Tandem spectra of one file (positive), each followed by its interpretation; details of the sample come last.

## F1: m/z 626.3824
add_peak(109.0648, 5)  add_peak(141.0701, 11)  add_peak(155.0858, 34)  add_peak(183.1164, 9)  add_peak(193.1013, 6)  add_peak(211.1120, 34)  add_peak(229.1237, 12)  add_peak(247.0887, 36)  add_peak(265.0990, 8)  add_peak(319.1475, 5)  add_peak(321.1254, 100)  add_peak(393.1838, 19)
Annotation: Low-mass fragments fit 155.0858 C12H11+, 141.0701 C11H9+. RT = 729 s

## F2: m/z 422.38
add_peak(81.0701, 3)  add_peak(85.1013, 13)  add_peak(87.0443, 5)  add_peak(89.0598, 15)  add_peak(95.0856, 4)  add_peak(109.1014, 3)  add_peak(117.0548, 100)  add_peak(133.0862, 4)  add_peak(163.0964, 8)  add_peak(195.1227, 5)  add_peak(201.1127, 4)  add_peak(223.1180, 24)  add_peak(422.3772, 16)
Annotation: Low-mass fragments fit 163.0964 C7H15O4+, 117.0548 C5H9O3+, 89.0598 C4H9O2+, 85.1013 C6H13+. Possible markers: 89.0598 (polyethylene glycol unit). RT = 682 s

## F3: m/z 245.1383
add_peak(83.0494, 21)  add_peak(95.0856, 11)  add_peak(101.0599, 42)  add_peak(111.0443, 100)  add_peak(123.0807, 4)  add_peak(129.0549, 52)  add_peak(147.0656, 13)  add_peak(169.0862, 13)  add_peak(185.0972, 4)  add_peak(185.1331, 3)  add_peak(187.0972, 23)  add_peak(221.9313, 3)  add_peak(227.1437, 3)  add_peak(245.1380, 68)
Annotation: Low-mass fragments fit 169.0862 C9H13O3+, 147.0656 C6H11O4+, 129.0549 C6H9O3+, 111.0443 C6H7O2+, 101.0599 C5H9O2+, 95.0856 C7H11+, 83.0494 C5H7O+. RT = 803 s

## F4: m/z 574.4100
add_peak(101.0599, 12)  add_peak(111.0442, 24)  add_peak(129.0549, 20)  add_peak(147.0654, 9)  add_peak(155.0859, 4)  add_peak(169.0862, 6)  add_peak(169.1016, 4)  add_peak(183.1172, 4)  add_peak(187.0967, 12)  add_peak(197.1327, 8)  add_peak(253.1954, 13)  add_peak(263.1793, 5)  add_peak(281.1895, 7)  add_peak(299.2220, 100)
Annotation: Low-mass fragments fit 169.0862 C9H13O3+, 147.0654 C6H11O4+, 129.0549 C6H9O3+, 111.0442 C6H7O2+, 101.0599 C5H9O2+. RT = 711 s

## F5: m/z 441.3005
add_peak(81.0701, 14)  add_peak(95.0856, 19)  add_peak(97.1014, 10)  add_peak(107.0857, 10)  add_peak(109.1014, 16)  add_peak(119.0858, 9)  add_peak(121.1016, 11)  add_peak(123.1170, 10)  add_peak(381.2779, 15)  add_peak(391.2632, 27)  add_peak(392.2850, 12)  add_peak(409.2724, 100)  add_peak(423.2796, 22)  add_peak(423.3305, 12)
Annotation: Low-mass fragments fit 123.1170 C9H15+, 121.1016 C9H13+, 119.0858 C9H11+, 109.1014 C8H13+, 107.0857 C8H11+, 97.1014 C7H13+, 95.0856 C7H11+, 81.0701 C6H9+. RT = 682 s

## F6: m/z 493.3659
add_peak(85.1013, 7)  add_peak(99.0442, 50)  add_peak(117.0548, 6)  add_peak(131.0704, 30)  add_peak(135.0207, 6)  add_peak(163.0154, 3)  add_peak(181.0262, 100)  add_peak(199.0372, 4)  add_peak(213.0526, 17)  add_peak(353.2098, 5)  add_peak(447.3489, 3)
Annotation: Low-mass fragments fit 131.0704 C6H11O3+, 117.0548 C5H9O3+, 99.0442 C5H7O2+, 85.1013 C6H13+. RT = 687 s

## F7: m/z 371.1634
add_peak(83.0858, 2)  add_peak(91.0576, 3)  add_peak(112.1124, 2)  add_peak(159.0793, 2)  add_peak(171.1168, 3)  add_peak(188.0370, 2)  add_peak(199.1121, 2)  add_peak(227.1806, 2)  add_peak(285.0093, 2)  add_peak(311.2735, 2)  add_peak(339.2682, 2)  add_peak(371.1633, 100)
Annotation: Likely siloxane background ion. A better scan would help confirm this. RT = 721 s

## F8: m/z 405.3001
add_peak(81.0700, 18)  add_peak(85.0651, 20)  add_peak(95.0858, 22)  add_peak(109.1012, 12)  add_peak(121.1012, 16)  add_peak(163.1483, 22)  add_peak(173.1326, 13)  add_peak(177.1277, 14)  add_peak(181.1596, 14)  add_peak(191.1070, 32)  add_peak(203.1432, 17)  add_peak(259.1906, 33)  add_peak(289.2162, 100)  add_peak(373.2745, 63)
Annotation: Low-mass fragments fit 173.1326 C13H17+, 163.1483 C12H19+, 121.1012 C9H13+, 109.1012 C8H13+, 95.0858 C7H11+, 85.0651 C5H9O+, 81.0700 C6H9+. RT = 697 s

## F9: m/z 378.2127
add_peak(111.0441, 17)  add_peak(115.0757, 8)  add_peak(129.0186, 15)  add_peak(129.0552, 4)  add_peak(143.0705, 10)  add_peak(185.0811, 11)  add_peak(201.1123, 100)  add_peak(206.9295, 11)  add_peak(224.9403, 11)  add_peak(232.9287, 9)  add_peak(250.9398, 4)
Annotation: Low-mass fragments fit 143.0705 C7H11O3+, 129.0186 C5H5O4+, 115.0757 C6H11O2+, 111.0441 C6H7O2+. RT = 789 s

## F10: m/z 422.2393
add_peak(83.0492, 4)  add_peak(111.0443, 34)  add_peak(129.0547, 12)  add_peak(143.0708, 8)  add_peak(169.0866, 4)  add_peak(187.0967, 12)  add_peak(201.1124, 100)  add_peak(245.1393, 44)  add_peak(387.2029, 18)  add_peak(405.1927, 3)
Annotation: Low-mass fragments fit 143.0708 C7H11O3+, 129.0547 C6H9O3+, 111.0443 C6H7O2+. RT = 798 s

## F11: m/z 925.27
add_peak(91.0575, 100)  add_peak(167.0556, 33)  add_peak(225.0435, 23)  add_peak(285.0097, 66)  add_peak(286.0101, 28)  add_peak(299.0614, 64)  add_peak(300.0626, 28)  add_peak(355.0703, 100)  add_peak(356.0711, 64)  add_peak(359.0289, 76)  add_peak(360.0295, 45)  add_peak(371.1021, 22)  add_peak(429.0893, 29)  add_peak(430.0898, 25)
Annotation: Likely siloxane background ion. RT = 680 s

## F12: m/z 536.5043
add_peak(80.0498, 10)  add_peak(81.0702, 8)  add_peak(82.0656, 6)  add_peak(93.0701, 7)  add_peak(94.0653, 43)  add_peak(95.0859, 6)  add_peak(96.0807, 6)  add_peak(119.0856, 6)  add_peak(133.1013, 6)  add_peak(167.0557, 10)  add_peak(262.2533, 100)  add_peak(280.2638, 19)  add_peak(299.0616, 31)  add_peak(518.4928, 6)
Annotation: Low-mass fragments fit 133.1013 C10H13+, 119.0856 C9H11+, 96.0807 C6H10N+, 95.0859 C7H11+, 94.0653 C6H8N+, 93.0701 C7H9+, 82.0656 C5H8N+, 81.0702 C6H9+, 80.0498 C5H6N+. RT = 728 s

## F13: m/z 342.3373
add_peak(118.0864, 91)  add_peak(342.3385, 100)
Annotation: Low-mass fragments fit 118.0864 C5H12NO2+. RT = 727 s

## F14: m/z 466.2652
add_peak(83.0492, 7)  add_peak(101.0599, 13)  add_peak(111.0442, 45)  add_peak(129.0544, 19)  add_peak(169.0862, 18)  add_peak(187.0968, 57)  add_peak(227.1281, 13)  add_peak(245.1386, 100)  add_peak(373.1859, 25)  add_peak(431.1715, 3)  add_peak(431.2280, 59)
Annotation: Low-mass fragments fit 169.0862 C9H13O3+, 129.0544 C6H9O3+, 111.0442 C6H7O2+, 101.0599 C5H9O2+, 83.0492 C5H7O+. RT = 802 s

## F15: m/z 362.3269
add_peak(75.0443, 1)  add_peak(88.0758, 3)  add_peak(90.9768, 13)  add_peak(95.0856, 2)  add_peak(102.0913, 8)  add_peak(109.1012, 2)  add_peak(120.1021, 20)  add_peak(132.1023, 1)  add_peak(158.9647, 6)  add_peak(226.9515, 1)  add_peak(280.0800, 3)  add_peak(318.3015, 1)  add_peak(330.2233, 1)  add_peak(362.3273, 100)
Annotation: Low-mass fragments fit 120.1021 C5H14NO2+, 109.1012 C8H13+, 102.0913 C5H12NO+, 95.0856 C7H11+, 88.0758 C4H10NO+. RT = 732 s

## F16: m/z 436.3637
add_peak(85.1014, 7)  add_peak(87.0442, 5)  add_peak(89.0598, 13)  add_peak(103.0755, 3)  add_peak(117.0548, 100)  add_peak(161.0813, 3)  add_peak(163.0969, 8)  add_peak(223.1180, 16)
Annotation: Low-mass fragments fit 163.0969 C7H15O4+, 117.0548 C5H9O3+, 89.0598 C4H9O2+, 85.1014 C6H13+. RT = 693 s

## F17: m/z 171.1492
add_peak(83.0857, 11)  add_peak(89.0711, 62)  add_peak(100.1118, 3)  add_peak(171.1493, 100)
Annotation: Low-mass fragments fit 89.0711 C3H9N2O+, 83.0857 C6H11+. RT = 731 s

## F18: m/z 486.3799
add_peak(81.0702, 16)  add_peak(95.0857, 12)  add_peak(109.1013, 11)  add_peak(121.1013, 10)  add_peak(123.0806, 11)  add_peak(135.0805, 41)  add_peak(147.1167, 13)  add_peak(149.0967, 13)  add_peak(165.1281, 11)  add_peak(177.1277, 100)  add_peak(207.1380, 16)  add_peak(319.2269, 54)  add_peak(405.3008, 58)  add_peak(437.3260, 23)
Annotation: Low-mass fragments fit 165.1281 C11H17O+, 149.0967 C10H13O+, 147.1167 C11H15+, 135.0805 C9H11O+, 123.0806 C8H11O+, 121.1013 C9H13+, 109.1013 C8H13+, 95.0857 C7H11+, 81.0702 C6H9+. RT = 685 s

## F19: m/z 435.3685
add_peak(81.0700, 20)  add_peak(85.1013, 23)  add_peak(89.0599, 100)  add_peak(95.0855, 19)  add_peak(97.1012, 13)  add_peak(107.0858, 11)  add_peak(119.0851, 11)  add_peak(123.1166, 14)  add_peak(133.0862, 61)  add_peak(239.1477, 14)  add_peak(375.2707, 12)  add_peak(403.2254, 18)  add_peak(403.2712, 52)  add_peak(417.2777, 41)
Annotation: Low-mass fragments fit 133.0862 C6H13O3+, 123.1166 C9H15+, 107.0858 C8H11+, 97.1012 C7H13+, 95.0855 C7H11+, 89.0599 C4H9O2+, 85.1013 C6H13+, 81.0700 C6H9+. Possible markers: 133.0862 (polyethylene glycol unit), 89.0599 (polyethylene glycol unit). RT = 681 s

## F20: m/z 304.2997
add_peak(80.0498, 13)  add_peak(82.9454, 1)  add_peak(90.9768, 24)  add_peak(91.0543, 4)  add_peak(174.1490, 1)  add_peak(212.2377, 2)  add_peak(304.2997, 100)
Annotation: Low-mass fragments fit 91.0543 C7H7+, 80.0498 C5H6N+. Possible markers: 91.0543 (benzyl or tropylium). RT = 784 s

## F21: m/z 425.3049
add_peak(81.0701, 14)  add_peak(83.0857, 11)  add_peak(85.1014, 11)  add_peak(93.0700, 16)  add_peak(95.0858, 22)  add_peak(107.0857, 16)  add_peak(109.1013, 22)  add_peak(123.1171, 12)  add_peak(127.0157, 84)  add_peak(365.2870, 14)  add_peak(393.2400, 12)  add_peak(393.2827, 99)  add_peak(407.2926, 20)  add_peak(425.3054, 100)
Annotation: Low-mass fragments fit 123.1171 C9H15+, 109.1013 C8H13+, 107.0857 C8H11+, 95.0858 C7H11+, 93.0700 C7H9+, 85.1014 C6H13+, 83.0857 C6H11+, 81.0701 C6H9+. RT = 694 s

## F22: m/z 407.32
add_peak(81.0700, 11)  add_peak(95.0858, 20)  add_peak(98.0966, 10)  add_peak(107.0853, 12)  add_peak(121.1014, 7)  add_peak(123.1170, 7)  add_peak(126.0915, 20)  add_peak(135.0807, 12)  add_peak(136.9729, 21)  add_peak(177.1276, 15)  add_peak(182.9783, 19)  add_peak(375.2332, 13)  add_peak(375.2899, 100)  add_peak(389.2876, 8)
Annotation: Low-mass fragments fit 135.0807 C9H11O+, 126.0915 C7H12NO+, 123.1170 C9H15+, 121.1014 C9H13+, 107.0853 C8H11+, 98.0966 C6H12N+, 95.0858 C7H11+, 81.0700 C6H9+. RT = 696 s

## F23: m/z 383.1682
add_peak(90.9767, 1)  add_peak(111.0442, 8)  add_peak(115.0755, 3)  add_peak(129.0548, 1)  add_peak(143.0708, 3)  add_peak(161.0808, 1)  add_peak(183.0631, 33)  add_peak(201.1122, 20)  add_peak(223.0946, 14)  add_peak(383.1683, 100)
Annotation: Low-mass fragments fit 143.0708 C7H11O3+, 115.0755 C6H11O2+, 111.0442 C6H7O2+. RT = 792 s

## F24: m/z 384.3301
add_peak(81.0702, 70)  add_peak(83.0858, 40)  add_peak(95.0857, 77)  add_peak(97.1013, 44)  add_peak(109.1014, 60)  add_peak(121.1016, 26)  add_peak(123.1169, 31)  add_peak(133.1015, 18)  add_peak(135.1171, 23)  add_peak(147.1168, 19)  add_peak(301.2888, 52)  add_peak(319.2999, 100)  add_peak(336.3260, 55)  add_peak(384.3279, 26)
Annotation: Low-mass fragments fit 147.1168 C11H15+, 135.1171 C10H15+, 133.1015 C10H13+, 123.1169 C9H15+, 121.1016 C9H13+, 109.1014 C8H13+, 97.1013 C7H13+, 95.0857 C7H11+, 83.0858 C6H11+, 81.0702 C6H9+. RT = 713 s

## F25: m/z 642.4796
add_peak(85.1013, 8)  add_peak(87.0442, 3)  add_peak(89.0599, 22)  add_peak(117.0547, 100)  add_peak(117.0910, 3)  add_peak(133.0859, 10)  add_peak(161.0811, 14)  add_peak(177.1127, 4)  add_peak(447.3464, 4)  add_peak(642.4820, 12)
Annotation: Low-mass fragments fit 161.0811 C7H13O4+, 133.0859 C6H13O3+, 117.0547 C5H9O3+, 89.0599 C4H9O2+, 85.1013 C6H13+. Possible markers: 89.0599 (polyethylene glycol unit). RT = 675 s

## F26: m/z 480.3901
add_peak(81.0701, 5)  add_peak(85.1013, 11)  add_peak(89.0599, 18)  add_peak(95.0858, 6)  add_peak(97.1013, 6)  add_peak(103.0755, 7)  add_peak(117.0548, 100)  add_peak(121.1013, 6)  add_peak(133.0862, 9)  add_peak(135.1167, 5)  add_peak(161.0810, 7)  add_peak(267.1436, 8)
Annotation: Low-mass fragments fit 161.0810 C7H13O4+, 133.0862 C6H13O3+, 121.1013 C9H13+, 117.0548 C5H9O3+, 103.0755 C5H11O2+, 97.1013 C7H13+, 95.0858 C7H11+, 89.0599 C4H9O2+, 85.1013 C6H13+, 81.0701 C6H9+. Possible markers: 89.0599 (polyethylene glycol unit). RT = 692 s

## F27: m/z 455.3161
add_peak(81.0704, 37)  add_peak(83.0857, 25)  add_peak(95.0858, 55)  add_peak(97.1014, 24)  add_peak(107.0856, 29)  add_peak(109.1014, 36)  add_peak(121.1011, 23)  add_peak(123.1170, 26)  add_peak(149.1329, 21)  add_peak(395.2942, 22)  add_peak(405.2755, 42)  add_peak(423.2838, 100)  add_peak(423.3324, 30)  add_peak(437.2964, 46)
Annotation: Low-mass fragments fit 149.1329 C11H17+, 123.1170 C9H15+, 121.1011 C9H13+, 109.1014 C8H13+, 107.0856 C8H11+, 97.1014 C7H13+, 95.0858 C7H11+, 83.0857 C6H11+, 81.0704 C6H9+. RT = 691 s

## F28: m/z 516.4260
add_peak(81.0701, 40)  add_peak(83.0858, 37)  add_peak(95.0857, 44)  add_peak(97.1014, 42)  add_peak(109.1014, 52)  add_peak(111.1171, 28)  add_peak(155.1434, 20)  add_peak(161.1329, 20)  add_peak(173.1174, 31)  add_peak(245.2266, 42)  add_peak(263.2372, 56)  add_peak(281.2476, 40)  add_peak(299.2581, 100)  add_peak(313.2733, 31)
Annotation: Low-mass fragments fit 173.1174 C9H17O3+, 161.1329 C12H17+, 155.1434 C10H19O+, 111.1171 C8H15+, 109.1014 C8H13+, 97.1014 C7H13+, 95.0857 C7H11+, 83.0858 C6H11+, 81.0701 C6H9+. RT = 743 s

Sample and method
Source given for the study: environmental samples
Mass spectrometer: Q Exactive
Extract: solid-phase extraction (PPL)
Material: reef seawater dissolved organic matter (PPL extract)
Setting: coral reef, Moorea
Title: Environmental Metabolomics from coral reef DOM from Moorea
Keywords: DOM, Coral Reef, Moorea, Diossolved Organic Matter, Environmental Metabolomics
